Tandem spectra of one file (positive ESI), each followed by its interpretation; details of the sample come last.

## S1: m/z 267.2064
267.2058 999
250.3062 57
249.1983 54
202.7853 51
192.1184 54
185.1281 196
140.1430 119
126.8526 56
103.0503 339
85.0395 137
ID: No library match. Tentative formulas, best first: C15H27N2O2+ (score 0.91, explains 60%). Top candidate: [M+H]+ of C15H26N2O2. Under C15H27N2O2+: peaks explained: 185.1281 C9H17N2O2+, 140.1430 C9H18N+, 103.0503 C3H7N2O2+, 85.0395 C3H5N2O+. tR 93 s.

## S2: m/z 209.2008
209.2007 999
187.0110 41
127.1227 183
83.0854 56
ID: Best ion formula, uncertain: C13H25N2+. Confidence 0.79. tR 91 s.
Fragment ions: m/z 83.0854 C6H11+ | m/z 127.1227 C7H15N2+ loss of C6H10 | m/z 209.2007 C13H25N2+ precursor

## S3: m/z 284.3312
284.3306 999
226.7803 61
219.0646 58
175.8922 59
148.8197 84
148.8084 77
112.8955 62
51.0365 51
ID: Best ion formula, uncertain: C19H42N+. tR 95 s.

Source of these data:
MS platform: Thermo Fusion
Run type: standard
Material: metabolite standards
Method: positive ion mode
Study: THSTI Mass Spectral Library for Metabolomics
Keywords: metabolomics, standards
Accession: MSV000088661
